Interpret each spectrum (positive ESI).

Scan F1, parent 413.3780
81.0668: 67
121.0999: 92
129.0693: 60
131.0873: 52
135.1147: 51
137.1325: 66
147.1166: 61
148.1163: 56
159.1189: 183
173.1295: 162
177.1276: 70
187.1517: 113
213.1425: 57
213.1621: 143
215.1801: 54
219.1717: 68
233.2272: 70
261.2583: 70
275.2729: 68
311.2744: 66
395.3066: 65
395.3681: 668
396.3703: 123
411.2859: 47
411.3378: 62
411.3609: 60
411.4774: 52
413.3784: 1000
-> The ion is C29H49O+. Elutes at 470 s.

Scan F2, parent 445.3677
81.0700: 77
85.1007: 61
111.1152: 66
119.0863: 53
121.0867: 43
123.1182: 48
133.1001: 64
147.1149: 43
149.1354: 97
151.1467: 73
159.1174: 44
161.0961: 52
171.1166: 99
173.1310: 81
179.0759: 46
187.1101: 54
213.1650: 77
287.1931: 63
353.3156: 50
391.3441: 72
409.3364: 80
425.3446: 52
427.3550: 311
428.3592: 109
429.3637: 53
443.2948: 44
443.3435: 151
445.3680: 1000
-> The ion is C29H49O3+. Elutes at 474 s.

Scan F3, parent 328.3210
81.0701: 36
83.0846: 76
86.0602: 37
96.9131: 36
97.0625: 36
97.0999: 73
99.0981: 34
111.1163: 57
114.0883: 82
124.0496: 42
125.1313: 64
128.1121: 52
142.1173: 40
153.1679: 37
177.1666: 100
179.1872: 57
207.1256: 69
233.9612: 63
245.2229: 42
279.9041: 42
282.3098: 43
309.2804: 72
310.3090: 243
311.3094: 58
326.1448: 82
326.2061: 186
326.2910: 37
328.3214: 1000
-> The ion is C20H42NO2+. Elutes at 467 s.

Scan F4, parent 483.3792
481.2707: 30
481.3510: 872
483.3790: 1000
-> Best ion formula, uncertain: C30H52NaO3+. A better scan would help confirm this. Elutes at 461 s.

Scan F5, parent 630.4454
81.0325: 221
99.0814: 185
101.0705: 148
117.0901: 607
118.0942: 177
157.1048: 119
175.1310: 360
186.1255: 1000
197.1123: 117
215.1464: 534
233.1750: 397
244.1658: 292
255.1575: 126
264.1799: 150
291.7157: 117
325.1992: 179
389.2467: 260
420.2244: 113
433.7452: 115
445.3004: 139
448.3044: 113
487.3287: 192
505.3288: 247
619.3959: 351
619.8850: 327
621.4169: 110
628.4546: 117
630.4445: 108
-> Fragments with one fitting formula: 101.0705 C4H9N2O+. No confident formula. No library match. Elutes at 461 s.

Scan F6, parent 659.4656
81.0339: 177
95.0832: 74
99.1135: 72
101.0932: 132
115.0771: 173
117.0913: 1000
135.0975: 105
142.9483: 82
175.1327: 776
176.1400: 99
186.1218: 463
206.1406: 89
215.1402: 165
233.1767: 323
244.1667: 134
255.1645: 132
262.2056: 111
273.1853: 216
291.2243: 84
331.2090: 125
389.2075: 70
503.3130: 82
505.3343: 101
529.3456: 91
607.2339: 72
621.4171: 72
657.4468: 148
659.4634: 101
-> Fragments with one fitting formula: 117.0913 C6H13O2+, 81.0339 C5H5O+. No confident formula. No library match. Elutes at 469 s.

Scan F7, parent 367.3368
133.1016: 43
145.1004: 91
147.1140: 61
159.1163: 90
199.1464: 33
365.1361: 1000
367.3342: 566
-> The ion is C27H43+. A better scan would help confirm this. Much of the strong signal is not assigned to this ion. Elutes at 471 s.

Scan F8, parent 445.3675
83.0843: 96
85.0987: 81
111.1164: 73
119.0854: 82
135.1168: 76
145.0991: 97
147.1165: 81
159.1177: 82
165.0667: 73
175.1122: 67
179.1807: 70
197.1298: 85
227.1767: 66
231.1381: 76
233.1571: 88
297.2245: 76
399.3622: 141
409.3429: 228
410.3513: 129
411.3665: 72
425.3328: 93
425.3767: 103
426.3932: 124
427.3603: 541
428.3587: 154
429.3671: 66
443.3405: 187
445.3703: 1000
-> Losses from the precursor: CH2O2 to 399.3622. Fragments with one fitting formula: 147.1165 C11H15+, 135.1168 C10H15+, 119.0854 C9H11+, 111.1164 C8H15+. No confident formula. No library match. Elutes at 464 s.

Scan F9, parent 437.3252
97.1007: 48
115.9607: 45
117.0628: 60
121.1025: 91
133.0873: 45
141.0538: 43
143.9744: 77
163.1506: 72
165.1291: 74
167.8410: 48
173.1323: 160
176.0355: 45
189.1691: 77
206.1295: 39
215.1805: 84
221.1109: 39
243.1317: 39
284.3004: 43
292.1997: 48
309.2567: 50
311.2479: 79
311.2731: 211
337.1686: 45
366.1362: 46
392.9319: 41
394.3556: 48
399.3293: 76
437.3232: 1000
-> Best ion formula, uncertain: C26H45O5+. A better scan would help confirm this. Elutes at 462 s.

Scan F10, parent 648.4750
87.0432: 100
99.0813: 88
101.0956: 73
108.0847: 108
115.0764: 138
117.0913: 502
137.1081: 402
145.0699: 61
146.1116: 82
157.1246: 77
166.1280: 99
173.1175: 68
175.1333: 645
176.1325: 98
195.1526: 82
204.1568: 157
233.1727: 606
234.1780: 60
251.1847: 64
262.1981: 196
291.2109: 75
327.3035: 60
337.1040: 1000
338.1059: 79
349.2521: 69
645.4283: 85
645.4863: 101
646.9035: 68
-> Fragments with one fitting formula: 173.1175 C9H17O3+, 117.0913 C6H13O2+, 87.0432 C4H7O2+. No confident formula. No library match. Elutes at 470 s.

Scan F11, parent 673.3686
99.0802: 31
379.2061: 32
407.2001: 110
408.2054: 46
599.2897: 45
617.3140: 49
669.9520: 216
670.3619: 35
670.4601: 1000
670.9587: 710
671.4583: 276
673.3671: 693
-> Best ion formula, uncertain: C39H54NaO8+. This ion alone may not settle the call. Much of the strong signal is not assigned to this ion. Elutes at 474 s.

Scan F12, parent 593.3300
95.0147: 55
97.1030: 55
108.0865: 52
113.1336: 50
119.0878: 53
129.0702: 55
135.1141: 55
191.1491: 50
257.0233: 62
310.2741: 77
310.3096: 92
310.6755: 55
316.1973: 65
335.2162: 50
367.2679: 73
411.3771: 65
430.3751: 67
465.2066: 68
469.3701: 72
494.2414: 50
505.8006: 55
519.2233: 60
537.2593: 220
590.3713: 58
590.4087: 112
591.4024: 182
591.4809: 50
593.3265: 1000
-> Fragments with one fitting formula: 129.0702 C10H9+. No confident formula. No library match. Elutes at 475 s.

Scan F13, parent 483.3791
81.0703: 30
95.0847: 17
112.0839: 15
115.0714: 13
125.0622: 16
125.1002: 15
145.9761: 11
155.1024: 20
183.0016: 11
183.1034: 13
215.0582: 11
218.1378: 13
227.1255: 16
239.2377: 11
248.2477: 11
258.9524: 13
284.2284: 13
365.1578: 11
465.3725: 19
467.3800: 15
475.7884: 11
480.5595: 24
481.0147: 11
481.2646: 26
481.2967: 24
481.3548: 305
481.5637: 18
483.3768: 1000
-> Fragments with one fitting formula: 95.0847 C7H11+, 81.0703 C6H9+. No confident formula. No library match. Elutes at 462 s.

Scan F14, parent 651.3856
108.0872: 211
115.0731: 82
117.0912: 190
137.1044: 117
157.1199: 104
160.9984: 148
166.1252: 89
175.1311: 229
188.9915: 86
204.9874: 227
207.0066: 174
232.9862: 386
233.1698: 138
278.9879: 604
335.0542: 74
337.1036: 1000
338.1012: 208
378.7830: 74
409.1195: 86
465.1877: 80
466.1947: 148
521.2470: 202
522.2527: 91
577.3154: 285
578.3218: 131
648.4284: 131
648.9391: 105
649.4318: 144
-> Best ion formula, uncertain: C39H55O8+. A better scan would help confirm this. Much of the strong signal is not assigned to this ion. Elutes at 475 s.

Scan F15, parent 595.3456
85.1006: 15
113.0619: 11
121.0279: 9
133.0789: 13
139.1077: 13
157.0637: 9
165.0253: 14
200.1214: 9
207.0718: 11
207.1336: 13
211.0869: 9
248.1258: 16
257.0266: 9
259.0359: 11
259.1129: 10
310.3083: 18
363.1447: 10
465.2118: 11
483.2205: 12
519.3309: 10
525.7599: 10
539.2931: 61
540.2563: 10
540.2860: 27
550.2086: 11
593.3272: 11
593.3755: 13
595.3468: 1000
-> Best ion formula, uncertain: C30H52NaO10+. This ion alone may not settle the call. Elutes at 472 s.

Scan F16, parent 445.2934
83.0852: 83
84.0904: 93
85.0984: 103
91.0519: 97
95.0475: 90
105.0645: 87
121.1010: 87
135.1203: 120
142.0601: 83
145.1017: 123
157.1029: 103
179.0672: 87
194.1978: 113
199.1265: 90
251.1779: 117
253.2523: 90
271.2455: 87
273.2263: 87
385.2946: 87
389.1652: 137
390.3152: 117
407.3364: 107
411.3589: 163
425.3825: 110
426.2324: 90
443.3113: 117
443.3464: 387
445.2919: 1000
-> Best ion formula, uncertain: C25H42NaO5+. This ion alone may not settle the call. Elutes at 469 s.

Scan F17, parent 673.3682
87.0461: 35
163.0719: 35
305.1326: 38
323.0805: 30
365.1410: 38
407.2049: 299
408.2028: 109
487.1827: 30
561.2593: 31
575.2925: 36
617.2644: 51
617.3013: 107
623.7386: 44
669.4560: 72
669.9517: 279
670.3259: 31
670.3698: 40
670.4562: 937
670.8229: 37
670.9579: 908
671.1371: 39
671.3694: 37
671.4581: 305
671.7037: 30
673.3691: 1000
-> Best ion formula, uncertain: C39H54NaO8+. This ion alone may not settle the call. Much of the strong signal is not assigned to this ion. Elutes at 475 s.

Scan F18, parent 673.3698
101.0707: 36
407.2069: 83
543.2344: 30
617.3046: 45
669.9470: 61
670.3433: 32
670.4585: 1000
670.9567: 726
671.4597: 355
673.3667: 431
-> Best ion formula, uncertain: C39H54NaO8+. This ion alone may not settle the call. Much of the strong signal is not assigned to this ion. Elutes at 473 s.

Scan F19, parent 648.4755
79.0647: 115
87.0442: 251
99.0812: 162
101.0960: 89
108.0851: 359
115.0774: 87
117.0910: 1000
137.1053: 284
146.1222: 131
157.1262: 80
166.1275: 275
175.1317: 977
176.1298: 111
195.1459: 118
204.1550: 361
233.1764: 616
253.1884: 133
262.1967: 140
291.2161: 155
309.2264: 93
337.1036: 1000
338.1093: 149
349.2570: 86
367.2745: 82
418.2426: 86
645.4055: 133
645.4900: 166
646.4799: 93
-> Fragments with one fitting formula: 117.0910 C6H13O2+, 99.0812 C6H11O+, 87.0442 C4H7O2+. No confident formula. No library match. Elutes at 471 s.

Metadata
Species: Homo sapiens
Instrument: maXis
Sample: material: feces
Study: Danone fermentation study
Tags: fecal, fermentation, fermented foods
